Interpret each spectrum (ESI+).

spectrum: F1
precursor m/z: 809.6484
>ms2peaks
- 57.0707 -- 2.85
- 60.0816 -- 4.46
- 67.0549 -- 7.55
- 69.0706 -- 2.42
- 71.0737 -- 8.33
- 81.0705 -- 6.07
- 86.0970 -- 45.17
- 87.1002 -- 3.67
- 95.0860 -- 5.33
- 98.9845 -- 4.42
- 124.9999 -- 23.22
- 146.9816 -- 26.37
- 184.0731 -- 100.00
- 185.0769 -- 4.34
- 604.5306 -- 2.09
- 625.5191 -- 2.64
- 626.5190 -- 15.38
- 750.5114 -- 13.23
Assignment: Low-mass fragments fit 95.0860 C7H11+, 86.0970 C5H12N+, 81.0705 C6H9+, 67.0549 C5H7+. Formula: undetermined. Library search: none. The spectrum may be mixed. RT = 9.5 min CE 40.

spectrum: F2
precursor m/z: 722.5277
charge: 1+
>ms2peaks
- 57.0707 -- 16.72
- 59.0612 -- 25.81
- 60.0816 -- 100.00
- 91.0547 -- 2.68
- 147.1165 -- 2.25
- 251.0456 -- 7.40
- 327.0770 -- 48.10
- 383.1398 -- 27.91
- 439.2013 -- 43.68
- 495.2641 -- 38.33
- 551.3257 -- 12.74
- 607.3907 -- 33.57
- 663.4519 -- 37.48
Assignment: Low-mass fragments fit 60.0816 C3H10N+, 59.0612 C2H7N2+, 57.0707 C4H9+. Formula: undetermined. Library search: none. RT = 9.7 min CE 40.

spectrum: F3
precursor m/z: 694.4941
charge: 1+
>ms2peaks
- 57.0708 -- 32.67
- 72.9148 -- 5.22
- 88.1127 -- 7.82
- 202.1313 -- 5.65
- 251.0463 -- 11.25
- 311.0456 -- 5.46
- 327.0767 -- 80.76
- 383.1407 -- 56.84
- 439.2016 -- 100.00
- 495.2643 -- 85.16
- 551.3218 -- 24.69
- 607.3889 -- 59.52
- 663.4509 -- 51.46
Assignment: Low-mass fragments fit 88.1127 C5H14N+, 57.0708 C4H9+. Formula: undetermined. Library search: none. RT = 9.6 min CE 40.

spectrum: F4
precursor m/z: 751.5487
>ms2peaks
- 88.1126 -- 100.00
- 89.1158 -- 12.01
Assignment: Tentative composition C43H77NO7P+. The selected precursor is its M+1 isotope peak. Estimated probability 0.74. The spectrum may be mixed. RT = 9.5 min CE 40.

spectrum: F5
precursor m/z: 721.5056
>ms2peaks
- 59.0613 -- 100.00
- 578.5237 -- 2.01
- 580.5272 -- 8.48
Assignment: Tentative composition C44H70N2O4P+. Another ion of the same compound would help confirm this. Estimated probability 0.67. RT = 9.6 min CE 40.
Assigned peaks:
- 59.0613: C2H7N2+

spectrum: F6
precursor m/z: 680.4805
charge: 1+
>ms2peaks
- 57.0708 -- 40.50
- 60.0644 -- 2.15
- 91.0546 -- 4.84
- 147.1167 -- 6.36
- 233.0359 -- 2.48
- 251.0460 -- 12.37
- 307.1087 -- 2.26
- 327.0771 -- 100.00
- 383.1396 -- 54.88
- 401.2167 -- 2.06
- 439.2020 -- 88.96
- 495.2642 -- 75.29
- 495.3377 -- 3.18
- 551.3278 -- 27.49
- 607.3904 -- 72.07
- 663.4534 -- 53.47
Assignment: Likely Tris(2,4-di-tert-butylphenyl)phosphate, CC(C)(C)c1ccc(OP(=O)(Oc2ccc(C(C)(C)C)cc2C(C)(C)C)Oc2ccc(C(C)(C)C)cc2C(C)(C)C)c(C(C)(C)C)c1 (C42H63O4P, [M+NH4]+). Likely class: Organic phosphoric acids and derivatives. Estimated probability 0.71. RT = 9.6 min CE 40.
Assigned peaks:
- 663.4534: C42H64O4P+ loss of NH3
- 607.3904: C38H56O4P+ loss of C4H11N
- 551.3278: C34H48O4P+ loss of C8H19N
- 439.2020: C26H32O4P+
- 383.1396: C22H24O4P+
- 327.0771: C18H16O4P+
- 251.0460: C12H12O4P+
- 147.1167: C11H15+
- 91.0546: C7H7+
- 57.0708: C4H9+ (*C(C)(C)C)
Candidates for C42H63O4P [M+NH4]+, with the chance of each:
- Tris(2,4-di-tert-butylphenyl)phosphate, CC(C)(C)c1ccc(OP(=O)(Oc2ccc(C(C)(C)C)cc2C(C)(C)C)Oc2ccc(C(C)(C)C)cc2C(C)(C)C)c(C(C)(C)C)c1 (0.71)
- not listed (0.29)

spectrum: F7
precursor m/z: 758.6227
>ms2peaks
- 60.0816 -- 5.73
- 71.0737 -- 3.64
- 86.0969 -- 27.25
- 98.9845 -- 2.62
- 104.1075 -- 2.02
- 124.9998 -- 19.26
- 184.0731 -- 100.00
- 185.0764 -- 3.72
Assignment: Likely the lipid SM 38:2;O2 (C43H85N2O6P, [M+H]+). The selected precursor is its M+1 isotope peak. Estimated probability 0.87. The spectrum may be mixed. RT = 9.5 min CE 40.

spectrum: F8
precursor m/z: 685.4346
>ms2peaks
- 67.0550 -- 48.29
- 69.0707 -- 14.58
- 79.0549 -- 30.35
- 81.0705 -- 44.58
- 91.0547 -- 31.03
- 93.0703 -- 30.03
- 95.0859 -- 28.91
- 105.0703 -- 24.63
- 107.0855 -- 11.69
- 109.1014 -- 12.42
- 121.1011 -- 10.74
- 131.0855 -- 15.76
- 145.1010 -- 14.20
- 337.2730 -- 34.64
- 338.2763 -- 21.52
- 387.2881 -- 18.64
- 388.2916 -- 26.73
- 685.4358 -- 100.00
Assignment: [M+Na]+ of C42H63O4P; best candidate, uncertain: Tris(2,4-di-tert-butylphenyl)phosphate, CC(C)(C)c1ccc(OP(=O)(Oc2ccc(C(C)(C)C)cc2C(C)(C)C)Oc2ccc(C(C)(C)C)cc2C(C)(C)C)c(C(C)(C)C)c1. Likely class: Organic phosphoric acids and derivatives. Another ion of the same compound would help confirm this. Estimated probability 0.56. The spectrum may be mixed. RT = 9.6 min CE 40.
Assigned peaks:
- 685.4358: precursor
- 145.1010: C11H13+
- 131.0855: C10H11+
- 121.1011: C9H13+
- 109.1014: C8H13+
- 107.0855: C8H11+
- 105.0703: C8H9+
- 95.0859: C7H11+
- 93.0703: C7H9+
- 91.0547: C7H7+
- 81.0705: C6H9+
- 79.0549: C6H7+
- 69.0707: C5H9+
- 67.0550: C5H7+

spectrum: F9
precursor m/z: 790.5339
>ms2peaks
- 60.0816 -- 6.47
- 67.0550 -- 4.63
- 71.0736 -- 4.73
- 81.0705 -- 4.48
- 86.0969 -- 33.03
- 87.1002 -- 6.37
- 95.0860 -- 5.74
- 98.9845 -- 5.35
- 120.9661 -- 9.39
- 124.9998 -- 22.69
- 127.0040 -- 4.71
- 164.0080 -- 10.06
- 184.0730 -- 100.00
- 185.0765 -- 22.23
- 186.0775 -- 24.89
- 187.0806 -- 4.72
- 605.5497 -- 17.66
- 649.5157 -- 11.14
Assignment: Tentative composition C45H77NO8P+. Likely class: Glycerophospholipids. Estimated probability 0.86. The spectrum may be mixed. RT = 9.7 min CE 40.
Assigned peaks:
- 605.5497: C39H73O4+ loss of C6H4NO4P
- 184.0730: C5H15NO4P+
- 124.9998: C2H6O4P+
- 98.9845: H4O4P+
- 95.0860: C7H11+
- 86.0969: C5H12N+
- 81.0705: C6H9+
- 67.0550: C5H7+
- 60.0816: C3H10N+

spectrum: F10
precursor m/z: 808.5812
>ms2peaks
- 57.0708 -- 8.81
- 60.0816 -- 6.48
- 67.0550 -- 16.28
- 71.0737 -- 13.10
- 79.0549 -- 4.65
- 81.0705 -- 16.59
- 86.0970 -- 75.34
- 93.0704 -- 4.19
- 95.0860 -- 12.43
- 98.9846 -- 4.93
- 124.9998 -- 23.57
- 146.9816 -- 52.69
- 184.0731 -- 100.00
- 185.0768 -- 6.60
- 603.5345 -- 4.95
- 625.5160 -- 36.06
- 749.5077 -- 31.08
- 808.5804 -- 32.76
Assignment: Tentative composition C44H84NNaO8P+. Likely class: Glycerophospholipids. Estimated probability 0.81. RT = 9.7 min CE 40.
Assigned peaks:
- 808.5804: precursor
- 749.5077: C41H75NaO8P+ loss of C3H9N
- 146.9816: C2H5NaO4P+
- 95.0860: C7H11+
- 93.0704: C7H9+
- 86.0970: C5H12N+
- 81.0705: C6H9+
- 79.0549: C6H7+
- 67.0550: C5H7+
- 60.0816: C3H10N+
- 57.0708: C4H9+

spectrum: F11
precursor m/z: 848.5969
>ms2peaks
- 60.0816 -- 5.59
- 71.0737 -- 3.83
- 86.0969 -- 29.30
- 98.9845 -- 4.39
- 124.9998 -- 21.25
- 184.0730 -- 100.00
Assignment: Low-mass fragments fit 86.0969 C5H12N+, 60.0816 C3H10N+. Formula: undetermined. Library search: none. The spectrum may be mixed. RT = 9.6 min CE 40.

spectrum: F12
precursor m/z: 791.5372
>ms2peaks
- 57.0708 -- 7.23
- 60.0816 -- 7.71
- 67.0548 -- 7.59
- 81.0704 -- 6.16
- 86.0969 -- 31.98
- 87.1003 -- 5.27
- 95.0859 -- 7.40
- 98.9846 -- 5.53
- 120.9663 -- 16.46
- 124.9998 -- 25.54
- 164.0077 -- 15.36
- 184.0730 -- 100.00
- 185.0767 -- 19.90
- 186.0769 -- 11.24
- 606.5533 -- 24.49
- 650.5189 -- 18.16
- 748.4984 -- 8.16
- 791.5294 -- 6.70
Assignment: Tentative composition C45H77NO8P+. The selected precursor is its M+1 isotope peak. Estimated probability 0.82. The spectrum may be mixed. RT = 9.7 min CE 40.

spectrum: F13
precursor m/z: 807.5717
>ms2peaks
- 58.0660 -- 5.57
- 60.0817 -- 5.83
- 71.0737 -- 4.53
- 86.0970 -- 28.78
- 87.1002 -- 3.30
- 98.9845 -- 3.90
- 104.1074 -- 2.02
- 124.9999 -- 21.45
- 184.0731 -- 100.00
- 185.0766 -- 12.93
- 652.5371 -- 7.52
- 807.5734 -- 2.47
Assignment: Likely the lipid PC 38:6 (C46H80NO8P, [M+H]+). The selected precursor is its M+1 isotope peak. Estimated probability 0.86. RT = 9.7 min CE 40.

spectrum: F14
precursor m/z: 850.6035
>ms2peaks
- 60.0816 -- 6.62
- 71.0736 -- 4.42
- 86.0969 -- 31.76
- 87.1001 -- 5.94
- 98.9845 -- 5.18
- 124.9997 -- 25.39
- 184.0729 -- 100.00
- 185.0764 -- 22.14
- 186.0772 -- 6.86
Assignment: Low-mass fragments fit 86.0969 C5H12N+, 60.0816 C3H10N+. Formula: undetermined. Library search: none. The spectrum may be mixed. RT = 9.7 min CE 40.

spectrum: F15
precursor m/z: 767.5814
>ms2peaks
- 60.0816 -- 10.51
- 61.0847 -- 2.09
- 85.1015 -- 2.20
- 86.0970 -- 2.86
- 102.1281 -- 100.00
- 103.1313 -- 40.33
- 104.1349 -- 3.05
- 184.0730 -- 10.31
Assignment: Low-mass fragments fit 102.1281 C6H16N+, 60.0816 C3H10N+. Formula: undetermined. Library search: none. RT = 9.5 min CE 40.

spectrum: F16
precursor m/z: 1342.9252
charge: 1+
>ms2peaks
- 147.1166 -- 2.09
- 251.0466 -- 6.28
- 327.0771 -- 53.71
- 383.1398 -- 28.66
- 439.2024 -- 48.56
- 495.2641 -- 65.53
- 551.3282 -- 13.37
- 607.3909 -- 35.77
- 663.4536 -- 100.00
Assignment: Ion C84H130NO8P2+, likely [2M+NH4]+ of C42H63O4P; structure open. Another ion of the same compound would help confirm this. Estimated probability 0.76. RT = 9.6 min CE 40.
Assigned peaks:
- 495.2641: C23H45O7P2+

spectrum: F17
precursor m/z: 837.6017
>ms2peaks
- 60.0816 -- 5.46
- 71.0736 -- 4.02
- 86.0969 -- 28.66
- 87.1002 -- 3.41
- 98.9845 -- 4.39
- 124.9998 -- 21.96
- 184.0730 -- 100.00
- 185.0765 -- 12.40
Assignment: Low-mass fragments fit 86.0969 C5H12N+, 60.0816 C3H10N+. Formula: undetermined. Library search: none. The spectrum may be mixed. RT = 9.7 min CE 40.

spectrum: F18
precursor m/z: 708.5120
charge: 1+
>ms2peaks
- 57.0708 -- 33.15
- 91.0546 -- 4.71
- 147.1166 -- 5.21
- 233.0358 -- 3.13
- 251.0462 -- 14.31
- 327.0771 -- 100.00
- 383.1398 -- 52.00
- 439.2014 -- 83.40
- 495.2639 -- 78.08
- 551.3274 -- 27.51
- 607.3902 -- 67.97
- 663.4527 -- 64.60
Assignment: Low-mass fragments fit 147.1166 C11H15+, 57.0708 C4H9+. Formula: undetermined. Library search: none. RT = 9.6 min CE 40.

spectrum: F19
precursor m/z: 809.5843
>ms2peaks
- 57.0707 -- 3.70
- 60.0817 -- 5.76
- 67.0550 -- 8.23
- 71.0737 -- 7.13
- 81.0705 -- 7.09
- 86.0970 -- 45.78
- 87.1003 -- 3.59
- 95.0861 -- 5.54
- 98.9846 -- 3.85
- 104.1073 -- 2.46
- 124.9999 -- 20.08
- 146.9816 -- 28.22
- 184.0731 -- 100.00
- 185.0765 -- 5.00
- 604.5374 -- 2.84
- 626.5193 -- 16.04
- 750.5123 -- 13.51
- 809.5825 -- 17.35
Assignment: Tentative composition C44H84NNaO8P+. The selected precursor is its M+1 isotope peak. Estimated probability 0.75. RT = 9.6 min CE 40.

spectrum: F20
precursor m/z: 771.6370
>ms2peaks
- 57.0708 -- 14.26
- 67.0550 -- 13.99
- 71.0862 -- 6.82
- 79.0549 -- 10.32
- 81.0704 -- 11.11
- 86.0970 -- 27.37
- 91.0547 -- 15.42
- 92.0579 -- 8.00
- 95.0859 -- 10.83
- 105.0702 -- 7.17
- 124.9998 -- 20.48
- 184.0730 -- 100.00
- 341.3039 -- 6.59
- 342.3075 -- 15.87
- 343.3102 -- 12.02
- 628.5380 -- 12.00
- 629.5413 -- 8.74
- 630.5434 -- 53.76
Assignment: Tentatively the lipid SM 39:2;O2 (C44H87N2O6P, [M+H]+). Estimated probability 0.56. The spectrum may be mixed. RT = 9.7 min CE 40.
Assigned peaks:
- 343.3102: C23H39N2+
- 341.3039: C21H41O3+
- 184.0730: C5H15NO4P+
- 124.9998: C2H6O4P+
- 105.0702: C8H9+
- 95.0859: C7H11+
- 91.0547: C7H7+
- 86.0970: C5H12N+
- 81.0704: C6H9+
- 79.0549: C6H7+
- 71.0862: C5H11+
- 67.0550: C5H7+
- 57.0708: C4H9+

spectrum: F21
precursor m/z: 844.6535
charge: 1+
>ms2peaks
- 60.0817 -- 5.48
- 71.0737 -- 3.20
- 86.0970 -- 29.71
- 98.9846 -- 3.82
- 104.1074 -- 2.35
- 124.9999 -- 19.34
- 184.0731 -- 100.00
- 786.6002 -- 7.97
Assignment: Low-mass fragments fit 86.0970 C5H12N+, 60.0817 C3H10N+. Formula: undetermined. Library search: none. RT = 9.6 min CE 40.

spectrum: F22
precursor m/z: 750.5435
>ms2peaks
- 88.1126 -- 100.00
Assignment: Tentative composition C43H77NO7P+. Likely class: Glycerophospholipids. A better scan would help confirm this. Estimated probability 0.89. The spectrum may be mixed. RT = 9.5 min CE 40.
Assigned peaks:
- 88.1126: C5H14N+

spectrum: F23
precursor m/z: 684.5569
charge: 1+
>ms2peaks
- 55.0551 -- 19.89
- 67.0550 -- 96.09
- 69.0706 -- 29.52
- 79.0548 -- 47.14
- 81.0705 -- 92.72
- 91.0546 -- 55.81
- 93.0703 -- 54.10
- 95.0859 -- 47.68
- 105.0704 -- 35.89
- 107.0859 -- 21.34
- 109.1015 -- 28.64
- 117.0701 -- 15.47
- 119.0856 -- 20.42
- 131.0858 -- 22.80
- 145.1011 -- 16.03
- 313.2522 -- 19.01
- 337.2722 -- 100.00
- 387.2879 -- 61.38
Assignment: Ion formula C43H74NO5+; adduct and structure open. Likely class: Glycerolipids. Estimated probability 0.99. RT = 9.5 min CE 40.
Assigned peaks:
- 313.2522: C22H33O+
- 145.1011: C11H13+
- 131.0858: C10H11+
- 119.0856: C9H11+
- 117.0701: C9H9+
- 109.1015: C8H13+
- 107.0859: C8H11+
- 105.0704: C8H9+
- 95.0859: C7H11+
- 93.0703: C7H9+
- 91.0546: C7H7+
- 81.0705: C6H9+
- 79.0548: C6H7+
- 69.0706: C5H9+
- 67.0550: C5H7+
- 55.0551: C4H7+

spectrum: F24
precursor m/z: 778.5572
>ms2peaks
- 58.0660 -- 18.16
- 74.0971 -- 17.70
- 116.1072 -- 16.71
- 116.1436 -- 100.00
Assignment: Low-mass fragments fit 116.1436 C7H18N+, 74.0971 C4H12N+, 58.0660 C3H8N+. Formula: undetermined. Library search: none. The spectrum may be mixed. RT = 9.5 min CE 40.

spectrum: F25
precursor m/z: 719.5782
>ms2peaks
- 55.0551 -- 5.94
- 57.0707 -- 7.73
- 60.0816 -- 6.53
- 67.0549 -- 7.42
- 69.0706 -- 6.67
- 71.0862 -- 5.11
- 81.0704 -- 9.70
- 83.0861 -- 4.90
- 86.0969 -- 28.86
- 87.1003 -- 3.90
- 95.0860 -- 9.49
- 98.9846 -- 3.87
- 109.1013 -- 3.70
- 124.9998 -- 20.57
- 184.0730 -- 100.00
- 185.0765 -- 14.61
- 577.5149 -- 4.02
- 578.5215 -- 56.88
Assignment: Lipid PC O-32:1 (C40H80NO7P, [M+H]+); chains and positions are not fixed. The selected precursor is its M+1 isotope peak. Estimated probability 0.91. The spectrum may be mixed. RT = 9.7 min CE 40.

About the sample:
Organism: Mus musculus
Instrument: Thermo Q Exactive Plus Orbitrap
Sample: treatment: sham surgery (control); genotype: Fgf21 floxed control (wild type); method: positive ion mode, reversed phase C18; material: heart; time: 2 weeks post-surgery; sample source: Heart
Project: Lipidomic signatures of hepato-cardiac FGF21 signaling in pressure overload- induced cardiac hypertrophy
